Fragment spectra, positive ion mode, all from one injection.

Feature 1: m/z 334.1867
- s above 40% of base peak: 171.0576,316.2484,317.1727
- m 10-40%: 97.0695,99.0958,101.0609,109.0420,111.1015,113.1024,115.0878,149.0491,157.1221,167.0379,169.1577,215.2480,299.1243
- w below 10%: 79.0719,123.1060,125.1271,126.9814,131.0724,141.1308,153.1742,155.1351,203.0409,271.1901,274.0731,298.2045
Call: Composition C15H28NO7+; not identified further. This scan alone may not settle the call. Much of the strong signal is not assigned to this ion. Elutes at 4.3 min.

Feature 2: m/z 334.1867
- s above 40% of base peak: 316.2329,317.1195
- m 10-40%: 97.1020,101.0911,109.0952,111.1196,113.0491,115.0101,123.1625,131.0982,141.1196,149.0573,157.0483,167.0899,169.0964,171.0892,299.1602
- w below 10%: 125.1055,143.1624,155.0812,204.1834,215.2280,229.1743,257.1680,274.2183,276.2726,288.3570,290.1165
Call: Composition C15H28NO7+; not identified further. This scan alone may not settle the call. Much of the strong signal is not assigned to this ion. Elutes at 4.5 min.

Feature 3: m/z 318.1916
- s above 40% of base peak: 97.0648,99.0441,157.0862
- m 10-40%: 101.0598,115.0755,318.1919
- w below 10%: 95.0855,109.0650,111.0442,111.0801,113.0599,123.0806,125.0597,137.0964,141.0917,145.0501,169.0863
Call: Ion C15H28NO6+, likely [M+NH4]+ of C15H24O6; structure open. (p = 0.88). Elutes at 4.5 min.
Ranked candidates for C15H24O6 [M+NH4]+: CC=COC1C(C2COC(C)(C)O2)OC2OC(C)(C)OC21 (11%) | not listed (89%)
Fragment ions: 318.1919: C15H28NO6+ (precursor) | 169.0863: C9H13O3+ | 157.0862: C8H13O3+ | 145.0501: C6H9O4+ | 141.0917: C8H13O2+ | 137.0964: C9H13O+ | 125.0597: C7H9O2+ | 123.0806: C8H11O+ | 115.0755: C6H11O2+ | 113.0599: C6H9O2+ | 111.0801: C7H11O+ | 111.0442: C6H7O2+ | 109.0650: C7H9O+ | 101.0598: C5H9O2+ | 99.0441: C5H7O2+ | 97.0648: C6H9O+ | 95.0855: C7H11+

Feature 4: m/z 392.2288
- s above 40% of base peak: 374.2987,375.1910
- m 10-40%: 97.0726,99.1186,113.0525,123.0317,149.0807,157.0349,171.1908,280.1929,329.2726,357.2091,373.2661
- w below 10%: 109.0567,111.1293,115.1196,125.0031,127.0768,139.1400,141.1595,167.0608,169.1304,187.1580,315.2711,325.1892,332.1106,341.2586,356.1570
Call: Tentative composition C18H34NO8+. This scan alone may not settle the call. Elutes at 4.6 min.

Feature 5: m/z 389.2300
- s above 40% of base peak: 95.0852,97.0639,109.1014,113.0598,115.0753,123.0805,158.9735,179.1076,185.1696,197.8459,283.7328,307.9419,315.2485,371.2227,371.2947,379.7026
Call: Tentative composition C21H34NaO5+. Elutes at 4.5 min.

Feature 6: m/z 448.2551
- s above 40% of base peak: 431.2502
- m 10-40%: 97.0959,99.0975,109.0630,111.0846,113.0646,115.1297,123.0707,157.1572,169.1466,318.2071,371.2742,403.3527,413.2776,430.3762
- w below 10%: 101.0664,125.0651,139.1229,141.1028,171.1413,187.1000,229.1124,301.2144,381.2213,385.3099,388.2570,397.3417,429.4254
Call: Tentative composition C21H38NO9+. Elutes at 4.4 min.

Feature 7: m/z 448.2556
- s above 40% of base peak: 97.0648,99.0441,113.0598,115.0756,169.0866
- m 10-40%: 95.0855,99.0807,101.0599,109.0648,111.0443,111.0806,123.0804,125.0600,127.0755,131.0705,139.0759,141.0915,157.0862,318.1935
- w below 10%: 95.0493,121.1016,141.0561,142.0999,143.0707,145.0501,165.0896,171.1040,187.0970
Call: Tentative composition C21H38NO9+. (p = 0.59). Elutes at 4.6 min.
Fragment ions: 187.0970: C9H15O4+ | 169.0866: C9H13O3+ | 157.0862: C8H13O3+ | 145.0501: C6H9O4+ | 143.0707: C7H11O3+ | 141.0915: C8H13O2+ | 139.0759: C8H11O2+ | 131.0705: C6H11O3+ | 127.0755: C7H11O2+ | 125.0600: C7H9O2+ | 123.0804: C8H11O+ | 121.1016: C9H13+ | 115.0756: C6H11O2+ | 113.0598: C6H9O2+ | 111.0806: C7H11O+ | 111.0443: C6H7O2+ | 109.0648: C7H9O+ | 101.0599: C5H9O2+ | 99.0807: C6H11O+ | 99.0441: C5H7O2+ | 97.0648: C6H9O+ | 95.0855: C7H11+ | 95.0493: C6H7O+

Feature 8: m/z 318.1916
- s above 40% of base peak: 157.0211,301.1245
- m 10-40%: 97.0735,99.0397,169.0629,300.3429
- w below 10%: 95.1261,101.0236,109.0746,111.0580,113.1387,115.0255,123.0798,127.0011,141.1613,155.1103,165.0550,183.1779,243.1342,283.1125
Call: Composition C15H28NO6+; not identified further. This scan alone may not settle the call. Much of the strong signal is not assigned to this ion. Elutes at 4.5 min.

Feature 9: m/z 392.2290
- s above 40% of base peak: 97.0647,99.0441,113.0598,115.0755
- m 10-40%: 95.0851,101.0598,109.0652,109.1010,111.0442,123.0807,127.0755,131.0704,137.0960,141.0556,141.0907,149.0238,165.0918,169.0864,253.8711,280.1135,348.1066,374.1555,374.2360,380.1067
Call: Tentative composition C18H34NO8+. (p = 0.64). Elutes at 4.4 min.
Fragment ions: 169.0864: C9H13O3+ | 165.0918: C10H13O2+ | 149.0238: C8H5O3+ | 141.0907: C8H13O2+ | 141.0556: C7H9O3+ | 137.0960: C9H13O+ | 131.0704: C6H11O3+ | 127.0755: C7H11O2+ | 123.0807: C8H11O+ | 115.0755: C6H11O2+ | 113.0598: C6H9O2+ | 111.0442: C6H7O2+ | 109.1010: C8H13+ | 109.0652: C7H9O+ | 101.0598: C5H9O2+ | 99.0441: C5H7O2+ | 97.0647: C6H9O+ | 95.0851: C7H11+

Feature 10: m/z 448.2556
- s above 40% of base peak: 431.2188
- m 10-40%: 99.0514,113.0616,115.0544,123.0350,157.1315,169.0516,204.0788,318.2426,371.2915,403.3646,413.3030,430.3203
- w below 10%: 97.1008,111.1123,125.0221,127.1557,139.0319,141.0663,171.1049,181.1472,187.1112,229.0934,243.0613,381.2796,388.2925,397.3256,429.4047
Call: Low-mass fragments fit 141.0663 C6H9N2O2+, 115.0544 C9H7+, 97.1008 C7H13+. No confident formula. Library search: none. Elutes at 4.6 min.

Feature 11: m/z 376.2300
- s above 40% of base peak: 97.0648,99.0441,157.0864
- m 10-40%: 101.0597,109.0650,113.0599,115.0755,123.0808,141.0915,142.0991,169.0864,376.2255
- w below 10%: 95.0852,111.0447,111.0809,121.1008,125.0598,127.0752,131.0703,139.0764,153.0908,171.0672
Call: Candidate ion formulas, none certain: C16H35NNaO7+ (97% of fragment height). If right, neutral C16H35NO7, [M+Na]+. Under C16H35NNaO7+: main product ions: 169.0864 C9H13O3+, 157.0864 C8H13O3+, 153.0908 C9H13O2+, 141.0915 C8H13O2+, 139.0764 C8H11O2+, 131.0703 C6H11O3+, 127.0752 C7H11O2+, 125.0598 C7H9O2+, 123.0808 C8H11O+, 121.1008 C9H13+, 115.0755 C6H11O2+, 113.0599 C6H9O2+, 111.0809 C7H11O+, 111.0447 C6H7O2+, 109.0650 C7H9O+, 101.0597 C5H9O2+, 99.0441 C5H7O2+, 97.0648 C6H9O+, 95.0852 C7H11+. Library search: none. Elutes at 4.4 min.

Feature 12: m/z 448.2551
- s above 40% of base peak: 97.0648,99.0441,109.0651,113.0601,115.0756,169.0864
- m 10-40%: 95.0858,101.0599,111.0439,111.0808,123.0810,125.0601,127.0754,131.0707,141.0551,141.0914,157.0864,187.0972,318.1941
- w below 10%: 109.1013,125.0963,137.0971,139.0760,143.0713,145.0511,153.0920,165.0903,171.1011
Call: Tentative composition C21H38NO9+. (p = 0.59). Elutes at 4.4 min.
Fragment ions: 187.0972: C9H15O4+ | 171.1011: C9H15O3+ | 169.0864: C9H13O3+ | 165.0903: C10H13O2+ | 157.0864: C8H13O3+ | 153.0920: C9H13O2+ | 143.0713: C7H11O3+ | 141.0914: C8H13O2+ | 141.0551: C7H9O3+ | 139.0760: C8H11O2+ | 137.0971: C9H13O+ | 131.0707: C6H11O3+ | 127.0754: C7H11O2+ | 125.0963: C8H13O+ | 125.0601: C7H9O2+ | 123.0810: C8H11O+ | 115.0756: C6H11O2+ | 113.0601: C6H9O2+ | 111.0808: C7H11O+ | 111.0439: C6H7O2+ | 109.1013: C8H13+ | 109.0651: C7H9O+ | 101.0599: C5H9O2+ | 99.0441: C5H7O2+ | 97.0648: C6H9O+ | 95.0858: C7H11+

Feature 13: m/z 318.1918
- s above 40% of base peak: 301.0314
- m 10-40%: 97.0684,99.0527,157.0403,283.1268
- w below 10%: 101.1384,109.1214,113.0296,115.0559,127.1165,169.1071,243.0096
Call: Composition C15H28NO6+; not identified further. This scan alone may not settle the call. Much of the strong signal is not assigned to this ion. Elutes at 4.4 min.

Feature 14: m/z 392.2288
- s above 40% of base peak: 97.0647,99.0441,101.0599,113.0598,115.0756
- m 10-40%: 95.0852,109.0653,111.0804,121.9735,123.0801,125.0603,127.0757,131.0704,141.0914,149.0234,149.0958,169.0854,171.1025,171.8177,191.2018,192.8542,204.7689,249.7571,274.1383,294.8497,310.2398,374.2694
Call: Tentative composition C18H34NO8+. (p = 0.64). Elutes at 4.6 min.
Fragment ions: 171.1025: C9H15O3+ | 169.0854: C9H13O3+ | 149.0958: C10H13O+ | 149.0234: C8H5O3+ | 141.0914: C8H13O2+ | 131.0704: C6H11O3+ | 127.0757: C7H11O2+ | 125.0603: C7H9O2+ | 123.0801: C8H11O+ | 115.0756: C6H11O2+ | 113.0598: C6H9O2+ | 111.0804: C7H11O+ | 109.0653: C7H9O+ | 101.0599: C5H9O2+ | 99.0441: C5H7O2+ | 97.0647: C6H9O+ | 95.0852: C7H11+

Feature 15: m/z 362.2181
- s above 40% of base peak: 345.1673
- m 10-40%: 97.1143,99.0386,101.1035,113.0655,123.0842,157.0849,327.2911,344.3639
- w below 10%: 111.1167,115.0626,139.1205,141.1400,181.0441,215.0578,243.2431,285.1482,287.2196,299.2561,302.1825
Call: Composition C17H32NO7+; not identified further. This scan alone may not settle the call. Much of the strong signal is not assigned to this ion. Elutes at 4.3 min.

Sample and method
Acquired on: LTQ Velos ETD
Sample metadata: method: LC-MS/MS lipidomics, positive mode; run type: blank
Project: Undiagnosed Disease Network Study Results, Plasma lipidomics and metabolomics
